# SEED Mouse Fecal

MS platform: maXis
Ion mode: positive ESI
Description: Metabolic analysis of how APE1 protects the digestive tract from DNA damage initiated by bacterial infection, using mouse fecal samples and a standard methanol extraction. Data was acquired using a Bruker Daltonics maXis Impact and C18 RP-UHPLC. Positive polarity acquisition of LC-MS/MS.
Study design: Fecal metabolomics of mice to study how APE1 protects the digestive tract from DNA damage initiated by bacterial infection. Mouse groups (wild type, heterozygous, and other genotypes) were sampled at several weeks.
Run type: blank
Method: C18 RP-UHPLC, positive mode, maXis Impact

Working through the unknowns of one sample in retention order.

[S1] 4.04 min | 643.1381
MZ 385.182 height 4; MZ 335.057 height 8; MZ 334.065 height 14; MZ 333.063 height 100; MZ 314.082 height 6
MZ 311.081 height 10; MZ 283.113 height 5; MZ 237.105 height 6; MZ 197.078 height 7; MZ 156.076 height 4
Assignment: Tentative composition C24H28N8NaO8S2+.

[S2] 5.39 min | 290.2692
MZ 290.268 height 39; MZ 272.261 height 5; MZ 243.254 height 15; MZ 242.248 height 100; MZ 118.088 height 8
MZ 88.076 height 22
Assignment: Tentative composition C16H36NO3+.
Fragment ions: 88.076 C4H10NO+ | 118.088 C5H12NO2+ | 242.248 C15H32NO+ (CH4O2 lost) | 272.261 C16H34NO2+ (H2O lost) | 290.268 precursor
Candidates for C16H36NO3 [M]+, with the chance of each: 0.43 dodecyl-hydroxy-bis(2-hydroxyethyl)azanium, CCCCCCCCCCCC[N+](O)(CCO)CCO | 0.57 something else

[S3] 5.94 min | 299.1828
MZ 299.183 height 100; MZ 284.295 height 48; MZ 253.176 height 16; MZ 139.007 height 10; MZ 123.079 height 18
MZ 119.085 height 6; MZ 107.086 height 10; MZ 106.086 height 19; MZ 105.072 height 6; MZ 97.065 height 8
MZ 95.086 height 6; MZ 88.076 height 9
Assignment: Losses from the precursor: CH2O2 to 253.176. Low-mass fragments fit 107.086 C8H11+, 106.086 C4H12NO2+, 95.086 C7H11+, 88.076 C4H10NO+. No formula scored well. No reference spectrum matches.

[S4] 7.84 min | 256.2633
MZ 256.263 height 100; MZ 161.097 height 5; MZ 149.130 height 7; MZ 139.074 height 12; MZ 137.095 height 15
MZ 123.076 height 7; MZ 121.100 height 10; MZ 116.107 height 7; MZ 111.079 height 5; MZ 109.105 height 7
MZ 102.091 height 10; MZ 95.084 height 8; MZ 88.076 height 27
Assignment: Tentatively Palmitamide, CCCCCCCCCCCCCCCC(N)=O or a related isomer (C16H33NO, [M+H]+).
Fragment ions: 88.076 C4H10NO+ | 95.084 C7H11+ | 102.091 C5H12NO+ | 111.079 C7H11O+ | 116.107 C6H14NO+ | 121.100 C9H13+ | 256.263 precursor
Candidates for C16H33NO [M+H]+, with the chance of each: 0.50 Palmitamide, CCCCCCCCCCCCCCCC(N)=O | 0.50 something else

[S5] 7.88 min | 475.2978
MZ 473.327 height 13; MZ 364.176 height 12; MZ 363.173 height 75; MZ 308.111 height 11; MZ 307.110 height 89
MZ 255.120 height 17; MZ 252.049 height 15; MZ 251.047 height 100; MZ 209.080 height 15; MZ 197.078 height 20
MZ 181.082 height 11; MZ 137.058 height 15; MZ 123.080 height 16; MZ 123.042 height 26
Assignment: [M+H]+ of C28H43O4P; best candidate, uncertain: bis(2,4-ditert-butylphenyl) hydrogen phosphate, CC(C)(C)c1ccc(OP(=O)(O)Oc2ccc(C(C)(C)C)cc2C(C)(C)C)c(C(C)(C)C)c1.
Fragment ions: 307.110 C16H20O4P+ | 363.173 C20H28O4P+
Candidates for C28H43O4P [M+H]+, with the chance of each: 0.65 bis(2,4-ditert-butylphenyl) hydrogen phosphate, CC(C)(C)c1ccc(OP(=O)(O)Oc2ccc(C(C)(C)C)cc2C(C)(C)C)c(C(C)(C)C)c1 | 0.35 something else

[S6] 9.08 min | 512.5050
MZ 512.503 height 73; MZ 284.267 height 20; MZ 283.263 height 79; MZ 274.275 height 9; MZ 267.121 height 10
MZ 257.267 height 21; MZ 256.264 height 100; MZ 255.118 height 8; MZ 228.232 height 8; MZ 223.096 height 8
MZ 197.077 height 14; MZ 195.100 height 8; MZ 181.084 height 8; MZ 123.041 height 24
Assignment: Tentative composition C32H66NO3+.
Fragment ions: 228.232 C14H30NO+ | 256.264 C16H34NO+ | 274.275 C16H36NO2+ | 283.263 C18H35O2+ | 512.503 precursor

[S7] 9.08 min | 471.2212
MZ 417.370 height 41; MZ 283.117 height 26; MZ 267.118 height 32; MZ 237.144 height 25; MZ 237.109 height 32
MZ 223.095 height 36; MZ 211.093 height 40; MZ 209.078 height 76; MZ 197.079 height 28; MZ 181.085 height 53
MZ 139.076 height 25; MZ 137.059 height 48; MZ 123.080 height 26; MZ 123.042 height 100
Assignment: Tentative formulas, best first: C21H36NaO10+ (94% of fragment height). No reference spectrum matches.

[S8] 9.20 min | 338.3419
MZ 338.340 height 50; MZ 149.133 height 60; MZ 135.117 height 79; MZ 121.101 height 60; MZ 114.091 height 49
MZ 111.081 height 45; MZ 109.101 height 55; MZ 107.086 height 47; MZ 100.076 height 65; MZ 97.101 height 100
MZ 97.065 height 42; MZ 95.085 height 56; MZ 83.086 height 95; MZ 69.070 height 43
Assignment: Ion C22H44NO+, likely [M+H]+ of C22H43NO; structure open. Class: Fatty Acyls.
Fragment ions: 69.070 C5H9+ | 83.086 C6H11+ | 95.085 C7H11+ | 97.065 C6H9O+ | 97.101 C7H13+ | 100.076 C5H10NO+ | 107.086 C8H11+ | 109.101 C8H13+ | 111.081 C7H11O+ | 114.091 C6H12NO+ | 121.101 C9H13+ | 135.117 C10H15+ | 149.133 C11H17+ | 338.340 precursor

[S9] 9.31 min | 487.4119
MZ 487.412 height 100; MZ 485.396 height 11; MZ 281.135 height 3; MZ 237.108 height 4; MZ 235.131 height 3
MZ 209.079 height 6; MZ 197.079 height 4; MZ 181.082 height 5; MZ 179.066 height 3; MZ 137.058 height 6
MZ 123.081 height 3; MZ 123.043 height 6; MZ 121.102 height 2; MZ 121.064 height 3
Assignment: Low-mass fragments fit 121.102 C9H13+. No formula scored well. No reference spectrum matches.

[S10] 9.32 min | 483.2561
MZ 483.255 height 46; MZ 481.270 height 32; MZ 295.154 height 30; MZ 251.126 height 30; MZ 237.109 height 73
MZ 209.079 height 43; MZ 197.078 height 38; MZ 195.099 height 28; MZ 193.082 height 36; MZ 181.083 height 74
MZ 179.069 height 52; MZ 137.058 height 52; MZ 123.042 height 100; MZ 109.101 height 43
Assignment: Tentative composition C23H40NaO9+. A better scan would help confirm this.
Fragment ions: 109.101 C8H13+ | 483.255 precursor

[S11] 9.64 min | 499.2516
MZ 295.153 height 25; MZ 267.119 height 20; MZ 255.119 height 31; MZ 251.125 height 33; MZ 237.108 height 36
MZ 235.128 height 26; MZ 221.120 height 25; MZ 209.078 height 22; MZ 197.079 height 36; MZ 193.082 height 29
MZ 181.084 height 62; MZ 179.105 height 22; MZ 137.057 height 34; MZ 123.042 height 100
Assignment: No formula scored well. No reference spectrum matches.

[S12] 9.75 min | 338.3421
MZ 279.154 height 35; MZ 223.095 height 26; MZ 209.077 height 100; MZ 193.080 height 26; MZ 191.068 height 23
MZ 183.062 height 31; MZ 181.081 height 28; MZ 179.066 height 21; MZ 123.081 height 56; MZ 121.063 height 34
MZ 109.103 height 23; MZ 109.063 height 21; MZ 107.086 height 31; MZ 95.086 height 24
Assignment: Tentative composition C22H44NO+. This spectrum alone may not be enough to confirm it. Much of the strong signal is not assigned to this ion.

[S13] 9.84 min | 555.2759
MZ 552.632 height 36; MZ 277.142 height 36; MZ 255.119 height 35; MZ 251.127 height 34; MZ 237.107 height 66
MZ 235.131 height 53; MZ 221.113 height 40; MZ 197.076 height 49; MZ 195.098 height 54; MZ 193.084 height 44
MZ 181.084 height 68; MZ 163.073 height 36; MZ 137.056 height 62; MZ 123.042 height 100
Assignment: Tentative formulas, best first: C26H44NaO11+ (91% of fragment height). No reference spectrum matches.

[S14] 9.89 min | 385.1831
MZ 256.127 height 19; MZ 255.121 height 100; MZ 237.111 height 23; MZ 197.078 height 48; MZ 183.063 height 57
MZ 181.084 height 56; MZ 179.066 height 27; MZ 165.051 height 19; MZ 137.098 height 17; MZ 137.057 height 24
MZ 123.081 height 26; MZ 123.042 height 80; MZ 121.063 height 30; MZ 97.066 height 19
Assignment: Tentative composition C17H30NaO8+.
Fragment ions: 97.066 C6H9O+ | 137.098 C9H13O+

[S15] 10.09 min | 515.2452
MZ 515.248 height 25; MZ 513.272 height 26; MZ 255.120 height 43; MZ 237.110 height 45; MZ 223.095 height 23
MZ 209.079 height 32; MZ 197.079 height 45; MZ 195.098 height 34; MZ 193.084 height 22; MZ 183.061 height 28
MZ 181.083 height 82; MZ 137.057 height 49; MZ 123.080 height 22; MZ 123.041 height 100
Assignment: Tentative composition C21H35N6O9+. This spectrum alone may not be enough to confirm it.

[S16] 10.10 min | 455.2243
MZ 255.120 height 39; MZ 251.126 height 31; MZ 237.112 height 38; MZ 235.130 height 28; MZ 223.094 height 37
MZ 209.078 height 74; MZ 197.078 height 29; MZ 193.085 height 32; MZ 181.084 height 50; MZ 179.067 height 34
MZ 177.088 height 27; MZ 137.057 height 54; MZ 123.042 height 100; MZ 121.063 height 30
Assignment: Ion C21H36NaO9+, likely [M+Na]+ of C21H36O9; structure open. A better scan would help confirm this.

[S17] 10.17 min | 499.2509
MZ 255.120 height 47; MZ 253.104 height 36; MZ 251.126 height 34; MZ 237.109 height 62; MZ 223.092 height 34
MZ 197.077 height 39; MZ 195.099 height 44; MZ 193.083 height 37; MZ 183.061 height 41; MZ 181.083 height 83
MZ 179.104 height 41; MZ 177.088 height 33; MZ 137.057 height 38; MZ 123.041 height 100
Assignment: Tentative composition C23H40NaO10+. A better scan would help confirm this.
Fragment ions: 253.104 C11H18NaO5+

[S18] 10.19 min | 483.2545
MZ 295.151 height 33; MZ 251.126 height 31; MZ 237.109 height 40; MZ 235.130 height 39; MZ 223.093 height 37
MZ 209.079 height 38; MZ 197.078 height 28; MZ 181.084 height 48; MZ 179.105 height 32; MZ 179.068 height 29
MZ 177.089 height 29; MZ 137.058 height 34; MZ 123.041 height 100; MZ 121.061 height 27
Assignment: Tentative formulas, best first: C23H40NaO9+ (100% of fragment height). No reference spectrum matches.

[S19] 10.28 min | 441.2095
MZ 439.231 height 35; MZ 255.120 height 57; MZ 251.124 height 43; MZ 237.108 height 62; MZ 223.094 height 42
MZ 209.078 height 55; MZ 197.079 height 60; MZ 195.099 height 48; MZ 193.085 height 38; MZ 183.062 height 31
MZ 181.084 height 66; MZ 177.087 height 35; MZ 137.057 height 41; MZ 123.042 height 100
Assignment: Ion C20H34NaO9+, likely [M+Na]+ of C20H34O9; structure open. A better scan would help confirm this.
Fragment ions: 251.124 C12H20NaO4+

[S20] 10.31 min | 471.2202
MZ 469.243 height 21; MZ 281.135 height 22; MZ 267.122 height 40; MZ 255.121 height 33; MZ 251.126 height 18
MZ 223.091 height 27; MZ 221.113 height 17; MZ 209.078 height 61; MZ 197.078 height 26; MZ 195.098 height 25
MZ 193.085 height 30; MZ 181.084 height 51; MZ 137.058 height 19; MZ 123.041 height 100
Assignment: No formula scored well. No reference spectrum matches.

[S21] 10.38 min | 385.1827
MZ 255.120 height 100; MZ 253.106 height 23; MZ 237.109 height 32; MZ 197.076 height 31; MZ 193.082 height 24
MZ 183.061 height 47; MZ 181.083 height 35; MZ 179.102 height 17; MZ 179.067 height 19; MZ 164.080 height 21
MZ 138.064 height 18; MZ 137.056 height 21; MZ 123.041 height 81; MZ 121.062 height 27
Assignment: Tentative composition C17H30NaO8+.
Fragment ions: 253.106 C11H18NaO5+

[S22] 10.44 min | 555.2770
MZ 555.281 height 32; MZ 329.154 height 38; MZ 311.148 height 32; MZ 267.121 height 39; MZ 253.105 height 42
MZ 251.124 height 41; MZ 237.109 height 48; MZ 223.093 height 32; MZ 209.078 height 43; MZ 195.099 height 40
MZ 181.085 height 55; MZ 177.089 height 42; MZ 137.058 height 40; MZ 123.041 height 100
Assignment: Tentative formulas, best first: C26H44NaO11+ (96% of fragment height). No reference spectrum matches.

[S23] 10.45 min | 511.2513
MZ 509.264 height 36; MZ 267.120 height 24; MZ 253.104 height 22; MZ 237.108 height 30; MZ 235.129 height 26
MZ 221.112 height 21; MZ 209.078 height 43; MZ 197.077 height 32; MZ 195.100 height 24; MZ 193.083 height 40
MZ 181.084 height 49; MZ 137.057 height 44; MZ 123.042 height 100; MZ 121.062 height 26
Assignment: Tentative composition C22H35N6O8+. This spectrum alone may not be enough to confirm it.
Candidates for C22H34N6O8 [M+H]+, with the chance of each: 0.32 CC(NC(=O)C1CCCN1C(=O)CNC(=O)C1CC(O)CN1C(=O)C1CCCN1C(=O)CN)C(=O)O | 0.68 something else

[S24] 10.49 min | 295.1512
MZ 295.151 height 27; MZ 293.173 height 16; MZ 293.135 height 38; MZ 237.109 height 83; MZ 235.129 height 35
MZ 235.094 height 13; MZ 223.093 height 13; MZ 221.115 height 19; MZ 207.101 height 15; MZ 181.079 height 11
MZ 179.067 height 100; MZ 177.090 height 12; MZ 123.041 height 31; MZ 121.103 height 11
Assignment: Tentative composition C14H24NaO5+.
Fragment ions: 235.094 C11H16NaO4+ (C3H8O lost)
Candidates for C14H24O5 [M+Na]+, with the chance of each: 0.16 1,2-bis[(4S)-2,2-dimethyl-1,3-dioxolan-4-yl]but-3-en-2-ol, C=CC(O)(CC1COC(C)(C)O1)C1COC(C)(C)O1 | 0.84 something else

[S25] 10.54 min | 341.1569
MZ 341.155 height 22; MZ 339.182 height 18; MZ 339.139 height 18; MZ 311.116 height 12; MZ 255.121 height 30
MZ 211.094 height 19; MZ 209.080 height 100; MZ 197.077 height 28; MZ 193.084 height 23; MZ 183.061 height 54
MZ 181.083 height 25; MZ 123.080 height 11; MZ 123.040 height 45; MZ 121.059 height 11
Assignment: Tentative composition C15H26NaO7+. This spectrum alone may not be enough to confirm it.
Fragment ions: 211.094 C9H16NaO4+ | 341.155 precursor

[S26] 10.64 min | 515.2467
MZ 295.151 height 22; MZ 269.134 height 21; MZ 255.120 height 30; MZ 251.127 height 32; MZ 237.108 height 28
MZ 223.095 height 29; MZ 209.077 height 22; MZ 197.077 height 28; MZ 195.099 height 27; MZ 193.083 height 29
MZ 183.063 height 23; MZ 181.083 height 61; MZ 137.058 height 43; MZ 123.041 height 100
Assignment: Tentative composition C21H35N6O9+. This spectrum alone may not be enough to confirm it.

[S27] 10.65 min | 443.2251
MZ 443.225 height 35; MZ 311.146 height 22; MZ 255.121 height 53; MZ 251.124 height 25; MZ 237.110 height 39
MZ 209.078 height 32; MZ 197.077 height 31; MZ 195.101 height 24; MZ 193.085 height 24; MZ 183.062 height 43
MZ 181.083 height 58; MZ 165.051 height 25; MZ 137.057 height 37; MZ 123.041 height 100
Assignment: Tentative composition C20H36NaO9+. Another ion of the same compound would help confirm this.
Fragment ions: 251.124 C12H20NaO4+ | 311.146 C14H24NaO6+ | 443.225 precursor

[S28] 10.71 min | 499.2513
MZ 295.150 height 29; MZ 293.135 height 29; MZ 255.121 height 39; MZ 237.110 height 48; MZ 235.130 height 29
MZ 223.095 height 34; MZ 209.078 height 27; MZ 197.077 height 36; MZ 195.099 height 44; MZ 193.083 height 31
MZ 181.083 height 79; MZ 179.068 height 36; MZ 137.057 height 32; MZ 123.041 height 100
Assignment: Tentative composition C23H40NaO10+. A better scan would help confirm this.
Fragment ions: 293.135 C14H22NaO5+

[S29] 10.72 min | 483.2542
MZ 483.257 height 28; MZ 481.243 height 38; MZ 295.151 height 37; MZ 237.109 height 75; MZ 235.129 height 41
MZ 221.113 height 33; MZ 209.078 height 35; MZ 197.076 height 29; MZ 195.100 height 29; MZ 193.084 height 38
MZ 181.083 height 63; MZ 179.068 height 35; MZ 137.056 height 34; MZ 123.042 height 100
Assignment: Tentative composition C23H40NaO9+. A better scan would help confirm this.
Fragment ions: 221.113 C11H18NaO3+ | 483.257 precursor
